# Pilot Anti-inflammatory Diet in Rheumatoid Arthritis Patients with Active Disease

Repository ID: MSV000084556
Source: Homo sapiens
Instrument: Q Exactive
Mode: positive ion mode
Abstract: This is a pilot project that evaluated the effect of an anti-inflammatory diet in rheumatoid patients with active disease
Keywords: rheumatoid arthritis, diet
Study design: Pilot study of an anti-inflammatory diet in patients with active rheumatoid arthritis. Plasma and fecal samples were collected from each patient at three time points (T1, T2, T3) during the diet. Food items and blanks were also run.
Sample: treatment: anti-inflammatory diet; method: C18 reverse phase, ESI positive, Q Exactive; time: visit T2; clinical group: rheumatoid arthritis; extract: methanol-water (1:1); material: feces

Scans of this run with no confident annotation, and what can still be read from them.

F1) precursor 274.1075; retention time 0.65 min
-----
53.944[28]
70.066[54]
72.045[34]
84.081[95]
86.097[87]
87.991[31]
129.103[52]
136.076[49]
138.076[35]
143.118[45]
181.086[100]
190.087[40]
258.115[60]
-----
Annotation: Ion formula probably C15H16NO4+. This ion alone may not settle the call.

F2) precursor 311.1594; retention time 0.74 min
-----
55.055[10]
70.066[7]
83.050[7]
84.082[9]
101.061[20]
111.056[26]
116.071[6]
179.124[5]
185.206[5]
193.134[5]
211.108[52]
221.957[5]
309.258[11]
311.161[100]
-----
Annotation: Ion formula probably C15H23N2O5+. A better scan would help confirm this.

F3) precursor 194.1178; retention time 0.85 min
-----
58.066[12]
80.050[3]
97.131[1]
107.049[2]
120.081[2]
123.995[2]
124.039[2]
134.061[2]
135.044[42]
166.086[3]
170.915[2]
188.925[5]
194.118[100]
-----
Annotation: Mass differences fit C3H9N to 135.044. [M]+ of C11H16NO2; best candidate, uncertain: (4-carboxyphenyl)methyl-trimethylazanium, C[N+](C)(C)Cc1ccc(C(=O)O)cc1.
Structure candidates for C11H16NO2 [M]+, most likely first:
- (4-carboxyphenyl)methyl-trimethylazanium, C[N+](C)(C)Cc1ccc(C(=O)O)cc1 0.55
- (3-carboxyphenyl)methyl-trimethylazanium, C[N+](C)(C)Cc1cccc(C(=O)O)c1 0.06
- not listed 0.39

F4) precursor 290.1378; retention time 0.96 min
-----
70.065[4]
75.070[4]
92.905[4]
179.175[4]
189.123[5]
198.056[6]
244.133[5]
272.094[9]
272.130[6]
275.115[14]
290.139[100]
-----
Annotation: Mass differences fit CH2O2 to 244.133. Low-mass fragments fit 70.065 C4H8N+.

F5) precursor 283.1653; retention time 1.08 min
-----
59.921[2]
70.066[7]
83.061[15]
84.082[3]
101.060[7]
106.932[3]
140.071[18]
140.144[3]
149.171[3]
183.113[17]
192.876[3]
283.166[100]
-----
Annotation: Ion formula probably C14H23N2O4+.
Structure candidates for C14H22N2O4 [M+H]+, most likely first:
- CC(C)(C)OC(=O)N1CCC2(CC1)CNC(=O)CC2=O 0.11
- not listed 0.89

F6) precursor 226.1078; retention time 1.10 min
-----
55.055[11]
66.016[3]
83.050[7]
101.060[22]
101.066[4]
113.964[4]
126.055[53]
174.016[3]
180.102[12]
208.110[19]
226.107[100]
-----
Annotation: Mass differences fit CH2O2 to 180.102. Ion C11H16NO4+, likely [M+H]+ of C11H15NO4; structure open.
Structure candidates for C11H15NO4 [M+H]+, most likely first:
- 5-(3-hydroxy-2-methyl-4-oxo-1-pyridinyl)pentanoic acid, Cc1c(O)c(=O)ccn1CCCCC(=O)O 0.17
- not listed 0.83

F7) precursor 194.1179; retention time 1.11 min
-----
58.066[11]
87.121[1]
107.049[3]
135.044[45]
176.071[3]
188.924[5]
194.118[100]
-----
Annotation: Mass differences fit C3H9N to 135.044. [M]+ of C11H16NO2; best candidate, uncertain: (4-carboxyphenyl)methyl-trimethylazanium, C[N+](C)(C)Cc1ccc(C(=O)O)cc1.
Structure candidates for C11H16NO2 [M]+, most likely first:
- (4-carboxyphenyl)methyl-trimethylazanium, C[N+](C)(C)Cc1ccc(C(=O)O)cc1 0.57
- (3-carboxyphenyl)methyl-trimethylazanium, C[N+](C)(C)Cc1cccc(C(=O)O)c1 0.06
- not listed 0.37

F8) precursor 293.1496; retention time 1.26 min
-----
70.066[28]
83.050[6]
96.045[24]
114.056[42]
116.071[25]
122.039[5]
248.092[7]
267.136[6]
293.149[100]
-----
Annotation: Mass differences fit C2H7N to 248.092. Ion formula probably C15H21N2O4+. A better scan would help confirm this.

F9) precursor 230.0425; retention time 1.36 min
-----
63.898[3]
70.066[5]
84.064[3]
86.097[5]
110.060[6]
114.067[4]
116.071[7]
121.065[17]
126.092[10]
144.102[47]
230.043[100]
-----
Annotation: Composition C10H9NNaO4+; not identified further. This ion alone may not settle the call.

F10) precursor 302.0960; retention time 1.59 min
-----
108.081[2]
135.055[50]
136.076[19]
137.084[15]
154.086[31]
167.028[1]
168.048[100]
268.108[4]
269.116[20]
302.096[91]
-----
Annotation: [M+H]+ of C15H15N3O2S; best candidate, uncertain: Cc1c[nH]c(CSc2nc3ccc(O)cc3[nH]2)c(C)c1=O. Likely class: Benzimidazoles.
Structure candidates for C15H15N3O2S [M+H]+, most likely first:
- Cc1c[nH]c(CSc2nc3ccc(O)cc3[nH]2)c(C)c1=O 0.58
- COc1ccnc(CSc2nc3c(O)cccc3[nH]2)c1C (in silico) 0.04
- not listed 0.38

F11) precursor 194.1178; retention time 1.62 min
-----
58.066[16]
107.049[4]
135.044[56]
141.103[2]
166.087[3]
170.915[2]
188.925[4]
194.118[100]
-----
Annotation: Mass differences fit C3H9N to 135.044. [M]+ of C11H16NO2; best candidate, uncertain: (4-carboxyphenyl)methyl-trimethylazanium, C[N+](C)(C)Cc1ccc(C(=O)O)cc1.
Structure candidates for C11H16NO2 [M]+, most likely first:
- (4-carboxyphenyl)methyl-trimethylazanium, C[N+](C)(C)Cc1ccc(C(=O)O)cc1 0.57
- (3-carboxyphenyl)methyl-trimethylazanium, C[N+](C)(C)Cc1cccc(C(=O)O)c1 0.06
- not listed 0.37

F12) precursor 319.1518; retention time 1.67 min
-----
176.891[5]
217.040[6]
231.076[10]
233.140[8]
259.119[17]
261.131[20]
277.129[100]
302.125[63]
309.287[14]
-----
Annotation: Mass differences fit NH3 to 302.125. Ion formula probably C14H19N6O3+.

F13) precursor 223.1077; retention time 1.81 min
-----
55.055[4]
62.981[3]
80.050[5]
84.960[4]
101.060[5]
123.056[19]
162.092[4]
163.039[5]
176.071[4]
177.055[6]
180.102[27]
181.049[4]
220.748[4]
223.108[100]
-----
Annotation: Mass differences fit HNCO to 180.102. Likely 5-(3-carbamoylpyridin-1-ium-1-yl)pentanoic acid, NC(=O)c1ccc[n+](CCCCC(=O)O)c1 (C11H15N2O3, [M]+).
Structure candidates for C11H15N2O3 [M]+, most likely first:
- 5-(3-carbamoylpyridin-1-ium-1-yl)pentanoic acid, NC(=O)c1ccc[n+](CCCCC(=O)O)c1 0.72
- 5-(4-carbamoylpyridin-1-ium-1-yl)pentanoic acid, NC(=O)c1cc[n+](CCCCC(=O)O)cc1 0.05
- not listed 0.23

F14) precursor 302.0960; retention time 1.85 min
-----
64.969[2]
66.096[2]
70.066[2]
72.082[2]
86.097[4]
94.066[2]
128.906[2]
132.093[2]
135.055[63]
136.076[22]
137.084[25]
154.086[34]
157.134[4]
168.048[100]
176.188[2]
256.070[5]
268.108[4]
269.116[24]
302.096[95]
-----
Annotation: [M+H]+ of C15H15N3O2S; best candidate, uncertain: Cc1c[nH]c(CSc2nc3ccc(O)cc3[nH]2)c(C)c1=O. Likely class: Benzimidazoles.
Structure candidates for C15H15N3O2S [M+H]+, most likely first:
- Cc1c[nH]c(CSc2nc3ccc(O)cc3[nH]2)c(C)c1=O 0.57
- COc1ccnc(CSc2nc3c(O)cccc3[nH]2)c1C (in silico) 0.04
- not listed 0.39

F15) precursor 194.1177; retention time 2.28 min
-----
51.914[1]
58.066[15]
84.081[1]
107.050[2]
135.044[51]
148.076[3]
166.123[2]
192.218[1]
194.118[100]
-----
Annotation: Mass differences fit C3H9N to 135.044. [M]+ of C11H16NO2; best candidate, uncertain: (4-carboxyphenyl)methyl-trimethylazanium, C[N+](C)(C)Cc1ccc(C(=O)O)cc1.
Structure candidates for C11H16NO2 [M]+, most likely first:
- (4-carboxyphenyl)methyl-trimethylazanium, C[N+](C)(C)Cc1ccc(C(=O)O)cc1 0.57
- (3-carboxyphenyl)methyl-trimethylazanium, C[N+](C)(C)Cc1cccc(C(=O)O)c1 0.06
- not listed 0.37
